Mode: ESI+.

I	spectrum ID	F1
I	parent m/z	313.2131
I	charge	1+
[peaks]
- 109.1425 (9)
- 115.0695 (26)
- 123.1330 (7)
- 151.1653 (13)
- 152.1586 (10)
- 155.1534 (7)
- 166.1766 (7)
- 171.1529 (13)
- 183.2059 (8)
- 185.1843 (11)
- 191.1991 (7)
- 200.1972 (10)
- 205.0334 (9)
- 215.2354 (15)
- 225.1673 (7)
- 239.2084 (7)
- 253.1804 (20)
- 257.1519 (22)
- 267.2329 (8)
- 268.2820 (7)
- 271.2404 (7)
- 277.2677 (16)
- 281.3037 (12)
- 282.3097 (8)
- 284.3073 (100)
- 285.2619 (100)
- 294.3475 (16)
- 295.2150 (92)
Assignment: Ion formula probably C19H30NaO2+. This ion alone may not settle the call. Some main peaks are unassigned, so the spectrum may be mixed. Elutes at 17.9 min.

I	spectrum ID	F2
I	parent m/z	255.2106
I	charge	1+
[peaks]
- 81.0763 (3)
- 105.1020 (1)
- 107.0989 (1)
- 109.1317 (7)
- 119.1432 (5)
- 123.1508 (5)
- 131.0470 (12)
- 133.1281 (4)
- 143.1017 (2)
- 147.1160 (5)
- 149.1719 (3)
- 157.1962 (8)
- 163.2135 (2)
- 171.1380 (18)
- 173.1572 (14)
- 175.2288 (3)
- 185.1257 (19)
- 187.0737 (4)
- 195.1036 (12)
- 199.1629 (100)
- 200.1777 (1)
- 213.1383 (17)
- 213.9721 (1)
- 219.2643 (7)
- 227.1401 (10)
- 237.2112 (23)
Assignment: Ion formula probably C19H27+. May be an in-source fragment. Some main peaks are unassigned, so the spectrum may be mixed. Elutes at 17.4 min.

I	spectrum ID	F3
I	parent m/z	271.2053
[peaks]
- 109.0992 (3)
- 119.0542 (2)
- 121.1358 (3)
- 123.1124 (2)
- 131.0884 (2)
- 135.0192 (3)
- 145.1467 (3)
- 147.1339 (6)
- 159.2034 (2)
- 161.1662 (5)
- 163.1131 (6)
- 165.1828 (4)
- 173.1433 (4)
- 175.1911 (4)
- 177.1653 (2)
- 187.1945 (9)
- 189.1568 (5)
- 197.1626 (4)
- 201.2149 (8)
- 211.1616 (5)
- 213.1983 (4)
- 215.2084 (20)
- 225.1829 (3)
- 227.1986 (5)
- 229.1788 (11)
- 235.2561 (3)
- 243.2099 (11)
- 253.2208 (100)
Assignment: The ion is C19H27O+. This scan alone may not settle the call. Some main peaks are unassigned, so the spectrum may be mixed. Elutes at 19.1 min.

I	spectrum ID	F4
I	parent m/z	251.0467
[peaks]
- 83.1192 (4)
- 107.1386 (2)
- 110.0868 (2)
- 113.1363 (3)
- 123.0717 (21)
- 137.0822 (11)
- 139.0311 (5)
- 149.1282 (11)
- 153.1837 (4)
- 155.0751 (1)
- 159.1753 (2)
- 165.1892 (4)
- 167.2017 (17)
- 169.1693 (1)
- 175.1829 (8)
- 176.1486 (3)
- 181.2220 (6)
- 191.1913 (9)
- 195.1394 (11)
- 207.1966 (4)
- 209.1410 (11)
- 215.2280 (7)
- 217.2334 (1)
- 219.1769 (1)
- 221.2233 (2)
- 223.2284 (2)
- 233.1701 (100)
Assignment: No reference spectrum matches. Formula: undetermined. Elutes at 19.1 min.

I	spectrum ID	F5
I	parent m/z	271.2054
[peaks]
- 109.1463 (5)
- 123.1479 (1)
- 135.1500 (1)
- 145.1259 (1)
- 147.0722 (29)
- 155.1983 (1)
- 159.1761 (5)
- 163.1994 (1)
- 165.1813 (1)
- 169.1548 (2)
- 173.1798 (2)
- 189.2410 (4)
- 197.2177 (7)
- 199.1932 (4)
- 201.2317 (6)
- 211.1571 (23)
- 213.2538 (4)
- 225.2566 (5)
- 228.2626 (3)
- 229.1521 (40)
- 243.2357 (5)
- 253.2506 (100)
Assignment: Ion formula probably C19H27O+. This ion alone may not settle the call. Some main peaks are unassigned, so the spectrum may be mixed. Elutes at 21.0 min.

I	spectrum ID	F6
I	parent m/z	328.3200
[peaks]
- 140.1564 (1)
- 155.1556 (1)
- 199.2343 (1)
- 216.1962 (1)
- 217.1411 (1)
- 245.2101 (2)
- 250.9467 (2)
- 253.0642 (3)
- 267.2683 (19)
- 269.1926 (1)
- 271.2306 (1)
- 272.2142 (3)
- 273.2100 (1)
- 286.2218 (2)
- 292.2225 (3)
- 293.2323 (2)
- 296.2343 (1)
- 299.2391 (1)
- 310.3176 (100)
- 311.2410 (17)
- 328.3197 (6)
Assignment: Ion formula probably C20H42NO2+. Some main peaks are unassigned, so the spectrum may be mixed. Elutes at 18.8 min.

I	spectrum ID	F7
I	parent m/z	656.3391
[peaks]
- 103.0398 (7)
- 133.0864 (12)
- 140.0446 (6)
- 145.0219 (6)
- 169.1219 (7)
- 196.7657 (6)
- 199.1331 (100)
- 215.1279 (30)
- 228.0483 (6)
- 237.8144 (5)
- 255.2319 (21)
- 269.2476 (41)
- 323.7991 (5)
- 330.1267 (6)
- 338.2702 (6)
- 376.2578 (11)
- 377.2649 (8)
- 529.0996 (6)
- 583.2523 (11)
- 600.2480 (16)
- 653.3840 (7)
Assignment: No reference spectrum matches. Ranked ion formulas (unconfirmed): C34H51NNaO10+ 0.19. Fragments with one fitting formula: 133.0864 C6H13O3+. Elutes at 20.5 min.

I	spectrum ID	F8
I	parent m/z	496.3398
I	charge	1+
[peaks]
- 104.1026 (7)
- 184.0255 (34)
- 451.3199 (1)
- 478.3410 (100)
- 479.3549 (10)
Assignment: The ion is C24H51NO7P+. This scan alone may not settle the call. Some main peaks are unassigned, so the spectrum may be mixed. Elutes at 17.4 min.

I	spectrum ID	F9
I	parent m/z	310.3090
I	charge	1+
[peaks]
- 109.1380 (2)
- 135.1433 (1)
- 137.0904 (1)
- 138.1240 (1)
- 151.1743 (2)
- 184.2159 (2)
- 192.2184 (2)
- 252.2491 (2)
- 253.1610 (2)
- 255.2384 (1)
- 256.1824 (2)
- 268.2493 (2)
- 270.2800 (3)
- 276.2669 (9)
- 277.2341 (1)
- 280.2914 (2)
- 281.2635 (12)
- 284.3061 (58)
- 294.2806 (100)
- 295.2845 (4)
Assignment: The ion is C20H40NO+. This scan alone may not settle the call. Estimated probability 0.97. Elutes at 20.3 min.

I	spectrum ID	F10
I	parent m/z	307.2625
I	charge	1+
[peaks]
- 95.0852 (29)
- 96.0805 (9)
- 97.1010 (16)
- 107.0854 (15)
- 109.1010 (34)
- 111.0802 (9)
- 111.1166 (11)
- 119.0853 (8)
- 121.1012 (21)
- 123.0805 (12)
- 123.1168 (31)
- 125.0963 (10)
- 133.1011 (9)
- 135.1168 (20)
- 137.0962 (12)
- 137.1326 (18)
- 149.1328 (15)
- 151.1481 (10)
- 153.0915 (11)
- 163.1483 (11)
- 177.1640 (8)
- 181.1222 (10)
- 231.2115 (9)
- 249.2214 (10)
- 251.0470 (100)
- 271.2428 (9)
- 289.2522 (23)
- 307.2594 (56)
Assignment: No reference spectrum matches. Formula: undetermined. Losses from the precursor: H2O to 289.2522. Fragments with one fitting formula: 135.1168 C10H15+, 123.1168 C9H15+, 121.1012 C9H13+, 109.1010 C8H13+, 95.0852 C7H11+. Elutes at 18.6 min.

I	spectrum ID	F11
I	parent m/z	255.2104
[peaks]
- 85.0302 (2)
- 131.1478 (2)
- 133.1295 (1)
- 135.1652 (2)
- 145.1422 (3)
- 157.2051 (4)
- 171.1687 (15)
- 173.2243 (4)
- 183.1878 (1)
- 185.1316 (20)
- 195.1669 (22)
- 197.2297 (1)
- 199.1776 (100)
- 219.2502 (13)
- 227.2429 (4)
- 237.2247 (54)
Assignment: Ion formula probably C19H27+. May be an in-source fragment. Some main peaks are unassigned, so the spectrum may be mixed. Elutes at 19.6 min.

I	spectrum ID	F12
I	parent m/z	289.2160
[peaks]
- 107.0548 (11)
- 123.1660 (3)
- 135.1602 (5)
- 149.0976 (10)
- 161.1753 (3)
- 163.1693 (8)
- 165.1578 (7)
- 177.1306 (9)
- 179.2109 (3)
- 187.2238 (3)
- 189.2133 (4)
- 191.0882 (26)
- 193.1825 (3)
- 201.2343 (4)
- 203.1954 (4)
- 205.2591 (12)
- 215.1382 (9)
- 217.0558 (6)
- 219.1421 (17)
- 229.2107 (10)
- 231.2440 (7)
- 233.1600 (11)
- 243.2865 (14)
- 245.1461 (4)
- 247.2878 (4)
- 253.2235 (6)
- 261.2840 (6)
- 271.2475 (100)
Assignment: The ion is C19H29O2+. This scan alone may not settle the call. Some main peaks are unassigned, so the spectrum may be mixed. Elutes at 19.1 min.

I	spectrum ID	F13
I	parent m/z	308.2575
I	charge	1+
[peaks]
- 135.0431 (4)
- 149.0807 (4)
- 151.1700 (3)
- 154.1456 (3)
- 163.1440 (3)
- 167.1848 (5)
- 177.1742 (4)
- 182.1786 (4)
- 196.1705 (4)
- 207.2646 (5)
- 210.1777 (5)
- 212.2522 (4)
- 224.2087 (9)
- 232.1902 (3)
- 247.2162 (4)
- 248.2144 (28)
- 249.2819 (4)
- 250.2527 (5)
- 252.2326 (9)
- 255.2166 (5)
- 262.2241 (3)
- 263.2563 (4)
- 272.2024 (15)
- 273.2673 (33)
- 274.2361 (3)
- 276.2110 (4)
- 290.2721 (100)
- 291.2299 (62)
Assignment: Ion formula probably C19H34NO2+. Some main peaks are unassigned, so the spectrum may be mixed. Elutes at 17.5 min.

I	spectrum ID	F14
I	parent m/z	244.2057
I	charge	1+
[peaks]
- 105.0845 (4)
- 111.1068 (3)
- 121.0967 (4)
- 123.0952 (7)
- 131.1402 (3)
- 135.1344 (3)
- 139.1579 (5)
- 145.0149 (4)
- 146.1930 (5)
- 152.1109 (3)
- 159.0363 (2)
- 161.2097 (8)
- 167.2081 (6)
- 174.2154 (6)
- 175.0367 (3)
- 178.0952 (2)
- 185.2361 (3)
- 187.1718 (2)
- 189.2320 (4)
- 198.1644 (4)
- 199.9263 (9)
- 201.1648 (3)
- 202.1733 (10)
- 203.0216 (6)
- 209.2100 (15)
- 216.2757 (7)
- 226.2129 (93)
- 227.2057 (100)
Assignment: Ion formula probably C17H26N+. Some main peaks are unassigned, so the spectrum may be mixed. Elutes at 18.5 min.

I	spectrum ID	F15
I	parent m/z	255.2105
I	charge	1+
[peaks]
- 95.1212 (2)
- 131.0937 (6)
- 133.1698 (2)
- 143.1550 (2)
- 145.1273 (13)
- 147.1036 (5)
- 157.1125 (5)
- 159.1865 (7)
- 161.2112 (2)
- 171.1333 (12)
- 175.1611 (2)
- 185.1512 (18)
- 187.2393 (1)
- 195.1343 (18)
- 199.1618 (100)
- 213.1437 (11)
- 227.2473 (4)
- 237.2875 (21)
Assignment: Ion formula probably C19H27+. May be an in-source fragment. Some main peaks are unassigned, so the spectrum may be mixed. Elutes at 18.4 min.

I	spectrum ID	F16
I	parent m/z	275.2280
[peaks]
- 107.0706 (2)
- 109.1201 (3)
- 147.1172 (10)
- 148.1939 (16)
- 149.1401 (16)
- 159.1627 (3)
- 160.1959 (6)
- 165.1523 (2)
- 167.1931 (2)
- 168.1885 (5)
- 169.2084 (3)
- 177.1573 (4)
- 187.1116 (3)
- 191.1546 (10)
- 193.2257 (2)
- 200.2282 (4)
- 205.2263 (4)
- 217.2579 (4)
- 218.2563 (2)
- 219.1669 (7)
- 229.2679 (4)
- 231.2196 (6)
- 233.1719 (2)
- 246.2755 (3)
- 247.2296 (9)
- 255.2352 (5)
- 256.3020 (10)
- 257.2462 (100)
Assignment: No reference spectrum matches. Formula: undetermined. Elutes at 18.2 min.

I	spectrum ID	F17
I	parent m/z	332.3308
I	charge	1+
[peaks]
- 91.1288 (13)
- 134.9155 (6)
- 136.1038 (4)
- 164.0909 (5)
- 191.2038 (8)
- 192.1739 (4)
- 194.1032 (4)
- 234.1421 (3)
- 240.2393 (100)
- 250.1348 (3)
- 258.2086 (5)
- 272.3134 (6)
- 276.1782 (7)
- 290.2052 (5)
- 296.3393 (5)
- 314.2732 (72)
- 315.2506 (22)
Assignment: Ion formula probably C23H42N+. Elutes at 20.0 min.

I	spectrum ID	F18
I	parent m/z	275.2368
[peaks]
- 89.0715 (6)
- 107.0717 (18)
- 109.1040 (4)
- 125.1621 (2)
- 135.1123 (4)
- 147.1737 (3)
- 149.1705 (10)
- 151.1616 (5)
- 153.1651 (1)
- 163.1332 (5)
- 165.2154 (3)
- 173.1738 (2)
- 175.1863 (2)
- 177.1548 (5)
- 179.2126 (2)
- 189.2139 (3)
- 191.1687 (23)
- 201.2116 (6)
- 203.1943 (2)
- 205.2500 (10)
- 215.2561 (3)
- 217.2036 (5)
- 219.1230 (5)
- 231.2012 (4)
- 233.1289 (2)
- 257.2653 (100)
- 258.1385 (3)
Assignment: Ion formula probably C19H31O+. Some main peaks are unassigned, so the spectrum may be mixed. Elutes at 20.5 min.

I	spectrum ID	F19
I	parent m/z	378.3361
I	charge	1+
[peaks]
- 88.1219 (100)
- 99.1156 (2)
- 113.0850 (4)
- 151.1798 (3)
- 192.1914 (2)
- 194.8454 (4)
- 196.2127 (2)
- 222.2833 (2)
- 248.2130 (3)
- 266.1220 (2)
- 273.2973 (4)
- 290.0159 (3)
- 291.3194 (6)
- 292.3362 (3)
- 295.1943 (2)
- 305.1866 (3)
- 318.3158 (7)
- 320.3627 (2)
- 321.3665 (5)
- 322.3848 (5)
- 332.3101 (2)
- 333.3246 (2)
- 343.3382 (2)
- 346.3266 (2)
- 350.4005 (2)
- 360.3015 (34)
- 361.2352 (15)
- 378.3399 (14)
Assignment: Ion formula probably C24H44NO2+. Some main peaks are unassigned, so the spectrum may be mixed. Elutes at 17.6 min.

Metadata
Organism: Homo sapiens
MS platform: LTQ Orbitrap Velos
This injection: treatment: icMERS-CoV infection; method: lipidomics, positive mode, HSS T3 column, LTQ Orbitrap Velos; time: 36 h; extract: MPLEx chloroform phase (lipids); material: primary human microvascular endothelial cells
Study: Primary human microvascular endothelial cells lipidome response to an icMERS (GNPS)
